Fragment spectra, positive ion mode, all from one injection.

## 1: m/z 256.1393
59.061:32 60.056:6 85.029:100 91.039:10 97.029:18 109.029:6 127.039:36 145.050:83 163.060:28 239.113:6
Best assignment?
Tentatively 2-Hydroxypropyl beta-D-glucopyranoside, CC(O)COC1OC(CO)C(O)C(O)C1O or a related isomer (C9H18O7, [M+NH4]+). Likely class: Organooxygen compounds. Estimated probability 0.54. RT 6.3 min. Energy setting: 30.
Peaks: 85.029 C4H5O2+; 91.039 C3H7O3+; 97.029 C5H5O2+; 109.029 C6H5O2+; 127.039 C6H7O3+; 145.050 C6H9O4+; 163.060 C6H11O5+ loss of C3H11NO2; 239.113 C9H19O7+ loss of NH3
Ranked candidates for C9H18O7 [M+NH4]+: 2-Hydroxypropyl beta-D-glucopyranoside, CC(O)COC1OC(CO)C(O)C(O)C1O (0.24); other (0.76)

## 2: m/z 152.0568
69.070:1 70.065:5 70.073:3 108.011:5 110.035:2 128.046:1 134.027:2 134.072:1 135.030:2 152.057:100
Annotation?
The ion is C5H6N5O+. RT 6.4 min. Energy setting: 30.

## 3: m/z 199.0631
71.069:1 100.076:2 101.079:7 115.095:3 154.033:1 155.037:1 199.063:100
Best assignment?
The ion is C6H13FNO3S+. The selected precursor is its M+1 isotope peak. RT 6.3 min. Energy setting: 30.

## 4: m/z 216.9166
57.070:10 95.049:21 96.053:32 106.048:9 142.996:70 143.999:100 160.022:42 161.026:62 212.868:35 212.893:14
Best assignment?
No annotation. RT 6.3 min. Energy setting: 30.

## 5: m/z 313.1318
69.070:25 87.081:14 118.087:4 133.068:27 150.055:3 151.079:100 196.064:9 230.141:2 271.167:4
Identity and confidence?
C12H25O7S+; most likely C12H24O7S as [M+H]+. No structure assigned. Estimated probability 0.76. RT 6.3 min. Energy setting: 30.
Peaks: 69.070 C5H9+; 87.081 C5H11O+; 133.068 C6H13OS+; 151.079 C6H15O2S+
Ranked candidates for C12H24O7S [M+H]+: C[S+]([O-])CCCCCOC1OC(CO)C(O)C(O)C1O (in silico) (0.14); other (0.86)

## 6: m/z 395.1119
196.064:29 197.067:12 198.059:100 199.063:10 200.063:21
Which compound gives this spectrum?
Tentatively 2-morpholin-4-ylethanesulfonyl fluoride, O=S(=O)(F)CCN1CCOCC1 (C6H12FNO3S, [2M+H]+). This ion alone may not settle the call. Estimated probability 0.56. The spectrum may be mixed. RT 6.3 min. Energy setting: 30.
Peaks: 196.064 C6H14NO4S+

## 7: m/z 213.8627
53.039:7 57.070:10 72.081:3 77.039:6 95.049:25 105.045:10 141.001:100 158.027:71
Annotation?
Unknown. RT 6.3 min. Energy setting: 30.

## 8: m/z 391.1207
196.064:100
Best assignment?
Likely MES, O=S(=O)(O)CCN1CCOCC1 (C6H13NO4S, [2M+H]+). This ion alone may not settle the call. Estimated probability 0.87. RT 6.3 min. Energy setting: 30.
Peaks: 196.064 C6H14NO4S+

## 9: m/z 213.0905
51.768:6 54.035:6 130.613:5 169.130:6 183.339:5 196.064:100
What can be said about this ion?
Tentative composition C6H17N2O4S+. Estimated probability 0.54. RT 6.3 min. Energy setting: 30.
Peaks: 54.035 C3H4N+; 196.064 C6H14NO4S+ loss of NH3
Ranked candidates for C6H13NO4S [M+NH4]+: MES, O=S(=O)(O)CCN1CCOCC1 (0.30); other (0.70)

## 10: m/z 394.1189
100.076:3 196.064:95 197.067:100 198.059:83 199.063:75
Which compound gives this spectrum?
No annotation. RT 6.3 min. Energy setting: 30.

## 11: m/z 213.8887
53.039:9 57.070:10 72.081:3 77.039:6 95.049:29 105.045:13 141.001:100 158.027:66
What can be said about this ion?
Not annotated. RT 6.3 min. Energy setting: 30.

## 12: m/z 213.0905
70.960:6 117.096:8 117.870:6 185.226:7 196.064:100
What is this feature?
Tentative composition C9H14ClN4+. Estimated probability 0.54. RT 6.3 min. Energy setting: 30.
Peaks: 196.064 C9H11ClN3+ loss of NH3

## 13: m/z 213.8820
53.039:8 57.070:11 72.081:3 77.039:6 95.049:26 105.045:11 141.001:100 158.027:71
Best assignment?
Not annotated. The spectrum may be mixed. RT 6.3 min. Energy setting: 30.

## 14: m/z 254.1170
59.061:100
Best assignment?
Tentative composition C8H20N3O4S+. A better scan would help confirm this. Estimated probability 0.79. RT 6.3 min. Energy setting: 30.
Peaks: 59.061 C2H7N2+

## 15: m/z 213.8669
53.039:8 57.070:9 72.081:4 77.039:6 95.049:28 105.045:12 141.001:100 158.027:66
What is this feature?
No annotation. RT 6.3 min. Energy setting: 30.

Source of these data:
Species: Arabidopsis thaliana
Acquired on: Thermo Q Exactive HF hybrid Orbitrap
Material: plant tissue
Method: HILIC amide, positive mode
Study: Arabidopsis Nit1 knockout metabolomics
